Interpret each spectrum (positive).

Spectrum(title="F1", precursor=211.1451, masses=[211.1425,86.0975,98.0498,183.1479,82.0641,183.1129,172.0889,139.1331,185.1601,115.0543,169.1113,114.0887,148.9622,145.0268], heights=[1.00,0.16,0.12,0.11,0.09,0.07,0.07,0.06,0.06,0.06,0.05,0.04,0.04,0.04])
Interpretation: Tentative composition C11H19N2O2+. RT 382 s.

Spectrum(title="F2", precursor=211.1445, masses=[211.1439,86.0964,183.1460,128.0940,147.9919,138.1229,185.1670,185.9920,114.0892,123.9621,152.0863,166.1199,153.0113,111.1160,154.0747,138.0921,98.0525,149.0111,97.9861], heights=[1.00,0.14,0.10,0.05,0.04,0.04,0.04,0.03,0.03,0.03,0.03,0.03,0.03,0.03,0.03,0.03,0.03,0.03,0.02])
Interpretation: Likely formula C11H18N2O2 ([M+H]+, ion C11H19N2O2+). RT 383 s.

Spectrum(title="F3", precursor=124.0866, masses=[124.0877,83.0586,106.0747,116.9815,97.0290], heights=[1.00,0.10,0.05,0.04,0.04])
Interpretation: Tentative composition C6H10N3+. RT 397 s.

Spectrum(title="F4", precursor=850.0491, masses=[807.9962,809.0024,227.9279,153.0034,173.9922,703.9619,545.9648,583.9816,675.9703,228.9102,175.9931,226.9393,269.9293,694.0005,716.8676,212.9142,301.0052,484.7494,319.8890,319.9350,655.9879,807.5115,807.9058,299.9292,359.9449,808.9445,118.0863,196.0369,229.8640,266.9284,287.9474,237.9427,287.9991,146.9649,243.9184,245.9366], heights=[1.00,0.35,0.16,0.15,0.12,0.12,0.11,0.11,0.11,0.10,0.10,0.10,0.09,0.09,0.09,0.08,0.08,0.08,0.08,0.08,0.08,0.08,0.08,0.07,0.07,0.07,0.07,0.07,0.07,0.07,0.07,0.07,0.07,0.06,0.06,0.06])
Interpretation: Neutral losses: C3H6 to 807.9962. No confident formula. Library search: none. RT 398 s.

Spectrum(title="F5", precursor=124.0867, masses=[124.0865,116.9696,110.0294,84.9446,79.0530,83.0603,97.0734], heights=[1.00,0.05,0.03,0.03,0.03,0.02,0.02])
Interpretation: Tentative composition C6H10N3+. RT 398 s.

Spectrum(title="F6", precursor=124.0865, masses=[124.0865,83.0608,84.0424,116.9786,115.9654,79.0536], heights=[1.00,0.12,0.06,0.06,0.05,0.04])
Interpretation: Tentative composition C6H10N3+. RT 399 s.

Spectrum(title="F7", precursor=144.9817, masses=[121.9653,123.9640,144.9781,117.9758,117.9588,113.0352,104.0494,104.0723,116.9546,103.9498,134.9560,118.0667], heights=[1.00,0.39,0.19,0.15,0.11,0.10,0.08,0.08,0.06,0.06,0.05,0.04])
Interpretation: Likely inorganic or metal-containing ion. (p = 0.80). RT 402 s.

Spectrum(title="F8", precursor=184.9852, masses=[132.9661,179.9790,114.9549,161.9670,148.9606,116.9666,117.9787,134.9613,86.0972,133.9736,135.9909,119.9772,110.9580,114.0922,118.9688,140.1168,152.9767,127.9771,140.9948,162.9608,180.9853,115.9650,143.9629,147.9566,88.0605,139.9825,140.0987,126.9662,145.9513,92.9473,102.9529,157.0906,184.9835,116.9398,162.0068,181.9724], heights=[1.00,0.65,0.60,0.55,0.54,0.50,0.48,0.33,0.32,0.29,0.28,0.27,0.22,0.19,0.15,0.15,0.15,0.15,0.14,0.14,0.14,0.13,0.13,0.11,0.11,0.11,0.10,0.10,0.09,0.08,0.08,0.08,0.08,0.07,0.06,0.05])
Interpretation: Neutral losses: CO2 to 140.9948. No confident formula. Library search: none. RT 407 s.

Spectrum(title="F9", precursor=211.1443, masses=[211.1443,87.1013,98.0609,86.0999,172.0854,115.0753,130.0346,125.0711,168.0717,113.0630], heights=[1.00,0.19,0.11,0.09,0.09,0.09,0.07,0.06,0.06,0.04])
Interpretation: The ion is C11H19N2O2+. A better scan would help confirm this. RT 413 s.

Spectrum(title="F10", precursor=211.1440, masses=[211.1438,86.0978,183.1543,155.0813,116.9857,98.0614,95.0485,154.0734,79.0509,118.0606,119.0556,185.1540,145.9910], heights=[1.00,0.19,0.06,0.05,0.05,0.03,0.03,0.03,0.03,0.02,0.02,0.02,0.02], ion=["C11H19N2O2+ (precursor)","C5H12N+","","C7H11N2O2+","","C5H8NO+","C6H7O+","","","","","",""])
Interpretation: Likely formula C11H18N2O2 ([M+H]+, ion C11H19N2O2+). Likely class: Carboxylic acids and derivatives. (p = 0.81). RT 414 s.
Candidates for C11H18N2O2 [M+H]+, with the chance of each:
- Cyclo(proline-leucine), CC(C)CC1NC(=O)C2CCCN2C1=O 0.15
- CCCCC1NC(=O)C2CCCN2C1=O 0.05
- other 0.80

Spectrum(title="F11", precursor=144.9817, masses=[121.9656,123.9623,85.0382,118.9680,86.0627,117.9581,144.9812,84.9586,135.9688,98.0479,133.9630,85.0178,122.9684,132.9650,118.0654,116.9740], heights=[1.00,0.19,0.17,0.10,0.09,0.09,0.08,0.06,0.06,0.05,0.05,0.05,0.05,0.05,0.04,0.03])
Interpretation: Likely inorganic or metal-containing ion. (p = 0.80). RT 416 s.

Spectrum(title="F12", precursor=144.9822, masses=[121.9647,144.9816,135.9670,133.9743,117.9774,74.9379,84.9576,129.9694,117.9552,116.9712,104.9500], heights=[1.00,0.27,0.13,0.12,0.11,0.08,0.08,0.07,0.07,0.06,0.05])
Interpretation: Likely inorganic or metal-containing ion. (p = 0.80). RT 417 s.

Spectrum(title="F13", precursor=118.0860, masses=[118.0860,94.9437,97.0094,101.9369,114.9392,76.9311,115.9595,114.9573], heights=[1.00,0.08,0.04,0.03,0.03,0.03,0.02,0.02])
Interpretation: Tentative composition C5H12NO2+. RT 424 s.

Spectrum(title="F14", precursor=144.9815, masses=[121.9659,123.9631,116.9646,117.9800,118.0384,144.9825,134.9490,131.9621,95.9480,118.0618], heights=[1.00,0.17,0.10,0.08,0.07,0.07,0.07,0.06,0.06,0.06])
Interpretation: Likely inorganic or metal-containing ion. (p = 0.80). RT 428 s.

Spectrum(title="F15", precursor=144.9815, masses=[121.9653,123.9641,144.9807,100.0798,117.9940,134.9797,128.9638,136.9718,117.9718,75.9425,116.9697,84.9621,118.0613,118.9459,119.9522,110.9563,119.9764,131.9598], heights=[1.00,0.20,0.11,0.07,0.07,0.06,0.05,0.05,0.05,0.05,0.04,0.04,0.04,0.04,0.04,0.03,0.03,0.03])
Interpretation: Tentative composition C5H2N2NaS+. A better scan would help confirm this. Some main peaks are unassigned, so the spectrum may be mixed. RT 432 s.

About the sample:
Mass spectrometer: maXis 4G
Study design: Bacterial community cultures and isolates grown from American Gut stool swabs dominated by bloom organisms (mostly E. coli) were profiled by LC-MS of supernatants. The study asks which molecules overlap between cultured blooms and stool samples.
Run type: blank
Project: AMG Bloom Attack
Repository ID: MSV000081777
